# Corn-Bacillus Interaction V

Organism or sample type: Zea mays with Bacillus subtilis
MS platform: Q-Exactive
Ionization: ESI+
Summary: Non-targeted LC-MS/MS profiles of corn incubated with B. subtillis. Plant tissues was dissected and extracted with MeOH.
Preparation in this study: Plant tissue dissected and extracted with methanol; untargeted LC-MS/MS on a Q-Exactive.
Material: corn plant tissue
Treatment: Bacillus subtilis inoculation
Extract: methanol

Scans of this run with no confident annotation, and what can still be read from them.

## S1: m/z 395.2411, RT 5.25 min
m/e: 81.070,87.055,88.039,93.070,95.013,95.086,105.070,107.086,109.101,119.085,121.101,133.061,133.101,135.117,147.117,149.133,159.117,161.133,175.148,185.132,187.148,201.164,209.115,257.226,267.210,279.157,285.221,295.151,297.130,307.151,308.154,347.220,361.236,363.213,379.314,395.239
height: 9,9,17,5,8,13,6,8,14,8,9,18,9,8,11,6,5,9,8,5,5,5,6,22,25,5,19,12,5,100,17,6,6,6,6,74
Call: Likely formula C20H36O6 ([M+Na]+, ion C20H36NaO6+). (p = 0.74).
Peak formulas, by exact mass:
- 81.070 C6H9+
- 93.070 C7H9+
- 95.013 C5H3O2+
- 95.086 C7H11+
- 105.070 C8H9+
- 107.086 C8H11+
- 109.101 C8H13+
- 119.085 C9H11+
- 121.101 C9H13+
- 133.101 C10H13+
- 135.117 C10H15+
- 147.117 C11H15+
- 149.133 C11H17+
- 159.117 C12H15+
- 161.133 C12H17+
- 175.148 C13H19+
- 185.132 C14H17+
- 187.148 C14H19+
- 201.164 C15H21+ (C5H15NaO6 lost)
- 209.115 C10H18NaO3+ (C10H18O3 lost)
- 257.226 C19H29+ (CH7NaO6 lost)
- 279.157 C14H24NaO4+ (C6H12O2 lost)
- 285.221 C18H30NaO+ (C2H6O5 lost)
- 295.151 C14H24NaO5+ (C6H12O lost)
- 297.130 C13H22NaO6+ (C7H14 lost)
- 307.151 C15H24NaO5+ (C5H12O lost)
- 347.220 C19H32NaO4+ (CH4O2 lost)
- 363.213 C19H32NaO5+ (CH4O lost)
- 395.239 precursor

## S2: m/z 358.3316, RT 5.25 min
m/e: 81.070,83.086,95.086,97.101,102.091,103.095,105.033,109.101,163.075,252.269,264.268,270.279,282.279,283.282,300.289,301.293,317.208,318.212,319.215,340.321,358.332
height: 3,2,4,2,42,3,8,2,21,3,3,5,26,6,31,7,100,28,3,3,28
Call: Likely formula C21H43NO3 ([M+H]+, ion C21H44NO3+).

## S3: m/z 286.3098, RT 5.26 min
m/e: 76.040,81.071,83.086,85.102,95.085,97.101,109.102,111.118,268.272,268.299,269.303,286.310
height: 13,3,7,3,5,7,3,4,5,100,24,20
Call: Tentatively 1-aminooctadecan-4-ol, CCCCCCCCCCCCCCC(O)CCCN or a related isomer (C18H39NO, [M+H]+). (p = 0.53).
Peak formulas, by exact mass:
- 83.086 C6H11+
- 95.085 C7H11+ (C11H29NO lost)
- 97.101 C7H13+ (C11H27NO lost)
- 268.299 C18H38N+ (H2O lost)
- 286.310 precursor

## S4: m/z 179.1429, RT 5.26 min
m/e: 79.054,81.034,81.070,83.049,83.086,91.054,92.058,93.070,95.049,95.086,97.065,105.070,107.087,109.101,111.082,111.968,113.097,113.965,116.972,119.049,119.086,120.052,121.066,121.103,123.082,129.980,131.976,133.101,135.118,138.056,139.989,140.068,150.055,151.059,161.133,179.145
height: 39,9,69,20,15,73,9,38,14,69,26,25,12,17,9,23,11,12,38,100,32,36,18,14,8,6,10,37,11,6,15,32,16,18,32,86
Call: Losses from the precursor: H2O to 161.133, C2H6O to 133.101. Fragments with one fitting formula: 161.133 C12H17+, 133.101 C10H13+, 121.066 C8H9O+, 119.086 C9H11+, 113.097 C7H13O+, 111.082 C7H11O+, 109.101 C8H13+, 107.087 C8H11+, 105.070 C8H9+, 95.086 C7H11+, 93.070 C7H9+, 91.054 C7H7+, 83.086 C6H11+, 81.070 C6H9+, 81.034 C5H5O+, 79.054 C6H7+. Commonly read as 91.054 (benzyl or tropylium), though other structures fit.

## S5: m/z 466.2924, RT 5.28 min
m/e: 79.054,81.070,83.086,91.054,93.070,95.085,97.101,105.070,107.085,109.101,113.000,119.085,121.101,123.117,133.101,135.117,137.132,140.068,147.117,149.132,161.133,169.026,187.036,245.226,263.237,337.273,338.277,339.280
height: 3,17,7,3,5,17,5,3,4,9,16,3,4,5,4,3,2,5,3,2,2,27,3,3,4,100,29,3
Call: Tentatively CCCCCC=CCC=CCCCCCCCC(=O)OCC(O)COP(=O)(O)OC or a related isomer (C22H41O7P, [M+NH4]+). Likely class: Glycerophospholipids. (p = 0.52).
Possible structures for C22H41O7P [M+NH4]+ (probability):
- CCCCCC=CCC=CCCCCCCCC(=O)OCC(O)COP(=O)(O)OC (52%)
- CCCCCC=CCC=CCCCCCCCC(=O)OC(CO)COP(=O)(O)OC (in silico) (4%)
- something else (44%)
Peak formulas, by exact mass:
- 81.070 C6H9+
- 83.086 C6H11+
- 93.070 C7H9+
- 95.085 C7H11+
- 97.101 C7H13+
- 107.085 C8H11+
- 109.101 C8H13+
- 113.000 CH6O4P+
- 121.101 C9H13+
- 123.117 C9H15+
- 169.026 C4H10O5P+
- 263.237 C18H31O+
- 337.273 C21H37O3+ (CH8NO4P lost)

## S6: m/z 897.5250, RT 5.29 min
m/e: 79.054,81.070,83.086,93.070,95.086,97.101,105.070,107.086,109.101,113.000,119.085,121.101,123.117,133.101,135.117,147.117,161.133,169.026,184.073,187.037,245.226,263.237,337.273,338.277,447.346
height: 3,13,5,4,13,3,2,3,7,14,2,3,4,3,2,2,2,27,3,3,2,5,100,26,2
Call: Likely formula C22H41O7P ([2M+H]+, ion C44H83O14P2+). This ion alone may not settle the call. (p = 0.85).
Peak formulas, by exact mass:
- 81.070 C6H9+
- 83.086 C6H11+
- 93.070 C7H9+
- 95.086 C7H11+
- 109.101 C8H13+
- 113.000 CH6O4P+
- 169.026 C4H10O5P+
- 263.237 C18H31O+
- 337.273 C21H37O3+

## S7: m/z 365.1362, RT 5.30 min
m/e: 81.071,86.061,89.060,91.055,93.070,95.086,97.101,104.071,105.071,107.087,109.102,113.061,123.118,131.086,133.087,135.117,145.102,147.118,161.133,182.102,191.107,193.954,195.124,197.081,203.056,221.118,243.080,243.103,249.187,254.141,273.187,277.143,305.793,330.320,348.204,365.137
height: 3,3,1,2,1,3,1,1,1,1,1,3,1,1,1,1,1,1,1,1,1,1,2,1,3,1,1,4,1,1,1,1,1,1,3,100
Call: Tentatively Di(propylene glycol) dibenzoate, CC(COCC(C)OC(=O)c1ccccc1)OC(=O)c1ccccc1 or a related isomer (C20H22O5, [M+Na]+). This ion alone may not settle the call. (p = 0.61).
Peak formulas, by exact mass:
- 81.071 C6H9+
- 91.055 C7H7+
- 93.070 C7H9+
- 95.086 C7H11+
- 97.101 C7H13+
- 107.087 C8H11+
- 109.102 C8H13+
- 113.061 C6H9O2+
- 123.118 C9H15+
- 131.086 C10H11+
- 135.117 C10H15+
- 147.118 C11H15+
- 161.133 C12H17+
- 191.107 C12H15O2+ (C8H7NaO3 lost)
- 197.081 C10H13O4+ (C10H9NaO lost)
- 221.118 C13H17O3+ (C7H5NaO2 lost)
- 243.103 C15H15O3+ (C5H7NaO2 lost)
- 365.137 precursor

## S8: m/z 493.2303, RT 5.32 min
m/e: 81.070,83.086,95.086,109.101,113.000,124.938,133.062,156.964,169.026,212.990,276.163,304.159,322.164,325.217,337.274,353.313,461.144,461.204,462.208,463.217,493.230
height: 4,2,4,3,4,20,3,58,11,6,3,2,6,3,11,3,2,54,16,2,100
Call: Losses from the precursor: CH4O to 461.204. Fragments with one fitting formula: 109.101 C8H13+, 95.086 C7H11+, 81.070 C6H9+.

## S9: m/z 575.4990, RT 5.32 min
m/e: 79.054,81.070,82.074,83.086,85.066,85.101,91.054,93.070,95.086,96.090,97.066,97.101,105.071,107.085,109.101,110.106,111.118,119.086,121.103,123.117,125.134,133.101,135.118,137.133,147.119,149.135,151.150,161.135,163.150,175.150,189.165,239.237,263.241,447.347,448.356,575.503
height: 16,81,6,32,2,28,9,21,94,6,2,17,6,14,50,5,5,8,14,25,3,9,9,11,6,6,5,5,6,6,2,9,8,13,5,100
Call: Ranked ion formulas (unconfirmed): C37H67O4+, score 0.15. Fragments with one fitting formula: 137.133 C10H17+, 133.101 C10H13+, 123.117 C9H15+, 119.086 C9H11+, 111.118 C8H15+, 109.101 C8H13+, 107.085 C8H11+, 105.071 C8H9+, 97.101 C7H13+, 95.086 C7H11+, 93.070 C7H9+, 91.054 C7H7+, 85.101 C6H13+, 83.086 C6H11+, 81.070 C6H9+, 79.054 C6H7+.

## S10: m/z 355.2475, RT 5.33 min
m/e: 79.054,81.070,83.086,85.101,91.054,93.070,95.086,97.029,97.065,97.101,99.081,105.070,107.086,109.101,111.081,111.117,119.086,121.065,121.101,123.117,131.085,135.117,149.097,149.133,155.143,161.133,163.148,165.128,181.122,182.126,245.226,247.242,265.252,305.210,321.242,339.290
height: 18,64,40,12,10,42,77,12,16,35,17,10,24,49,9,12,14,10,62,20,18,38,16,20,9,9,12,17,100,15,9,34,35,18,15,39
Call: Likely formula C20H34O5 ([M+H]+, ion C20H35O5+). (p = 0.82).
Peak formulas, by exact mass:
- 79.054 C6H7+
- 81.070 C6H9+
- 83.086 C6H11+
- 85.101 C6H13+
- 91.054 C7H7+
- 93.070 C7H9+
- 95.086 C7H11+
- 97.029 C5H5O2+
- 97.065 C6H9O+
- 97.101 C7H13+
- 99.081 C6H11O+
- 105.070 C8H9+
- 107.086 C8H11+
- 109.101 C8H13+
- 111.081 C7H11O+
- 111.117 C8H15+
- 119.086 C9H11+
- 121.065 C8H9O+
- 121.101 C9H13+
- 123.117 C9H15+
- 131.085 C10H11+
- 135.117 C10H15+
- 149.097 C10H13O+
- 149.133 C11H17+
- 155.143 C10H19O+
- 161.133 C12H17+ (C8H18O5 lost)
- 163.148 C12H19+ (C8H16O5 lost)
- 165.128 C11H17O+ (C9H18O4 lost)
- 181.122 C11H17O2+ (C9H18O3 lost)
- 245.226 C18H29+ (C2H6O5 lost)
- 247.242 C18H31+ (C2H4O5 lost)
- 265.252 C18H33O+ (C2H2O4 lost)
- 305.210 C19H29O3+ (CH6O2 lost)

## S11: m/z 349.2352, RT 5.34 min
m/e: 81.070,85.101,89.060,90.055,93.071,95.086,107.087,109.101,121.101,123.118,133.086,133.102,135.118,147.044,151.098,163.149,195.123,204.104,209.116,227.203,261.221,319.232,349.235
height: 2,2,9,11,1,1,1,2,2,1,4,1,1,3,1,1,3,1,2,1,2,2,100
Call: Ion formula probably C19H34NaO4+. A better scan would help confirm this. (p = 0.79).
Peak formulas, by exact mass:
- 81.070 C6H9+
- 85.101 C6H13+
- 93.071 C7H9+
- 95.086 C7H11+
- 107.087 C8H11+
- 109.101 C8H13+
- 121.101 C9H13+
- 123.118 C9H15+
- 133.102 C10H13+
- 163.149 C12H19+ (C7H15NaO4 lost)
- 209.116 C10H18NaO3+ (C9H16O lost)
- 261.221 C18H29O+ (CH5NaO3 lost)
- 349.235 precursor

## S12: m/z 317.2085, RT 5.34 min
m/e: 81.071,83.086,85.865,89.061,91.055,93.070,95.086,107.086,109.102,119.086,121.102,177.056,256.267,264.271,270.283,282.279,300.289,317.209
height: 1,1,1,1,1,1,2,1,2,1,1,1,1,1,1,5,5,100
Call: Ion formula probably C18H30NaO3+. A better scan would help confirm this.

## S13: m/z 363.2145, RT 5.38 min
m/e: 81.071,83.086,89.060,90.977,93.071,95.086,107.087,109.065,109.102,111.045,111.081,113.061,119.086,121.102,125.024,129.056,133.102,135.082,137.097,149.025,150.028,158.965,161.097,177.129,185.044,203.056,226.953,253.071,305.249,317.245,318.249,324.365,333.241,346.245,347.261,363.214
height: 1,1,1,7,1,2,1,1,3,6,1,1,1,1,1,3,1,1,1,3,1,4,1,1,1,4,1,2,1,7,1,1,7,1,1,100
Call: Ion formula C21H31O5+; adduct and structure open. A better scan would help confirm this.

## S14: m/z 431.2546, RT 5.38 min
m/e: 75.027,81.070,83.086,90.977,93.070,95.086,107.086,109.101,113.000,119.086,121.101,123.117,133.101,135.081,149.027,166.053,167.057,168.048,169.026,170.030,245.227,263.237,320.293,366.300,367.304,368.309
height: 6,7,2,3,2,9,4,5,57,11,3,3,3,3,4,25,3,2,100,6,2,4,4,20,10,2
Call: Ion formula probably C22H40O6P+. This ion alone may not settle the call. (p = 0.55).
Peak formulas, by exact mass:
- 81.070 C6H9+
- 95.086 C7H11+
- 109.101 C8H13+
- 113.000 CH6O4P+
- 119.086 C9H11+
- 169.026 C4H10O5P+
- 263.237 C18H31O+ (C4H9O5P lost)

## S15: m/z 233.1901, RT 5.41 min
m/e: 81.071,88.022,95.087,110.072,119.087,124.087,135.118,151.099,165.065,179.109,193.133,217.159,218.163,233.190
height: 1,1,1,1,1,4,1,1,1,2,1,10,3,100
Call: Ion formula probably C16H25O+. (p = 0.52).
Possible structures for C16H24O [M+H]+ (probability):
- 1-(3,5-ditert-butylphenyl)ethanone, CC(=O)c1cc(C(C)(C)C)cc(C(C)(C)C)c1 (16%)
- something else (84%)
Peak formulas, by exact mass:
- 81.071 C6H9+ (C10H16O lost)
- 95.087 C7H11+ (C9H14O lost)
- 119.087 C9H11+ (C7H14O lost)
- 135.118 C10H15+ (C6H10O lost)
- 217.159 C15H21O+ (CH4 lost)
- 233.190 precursor
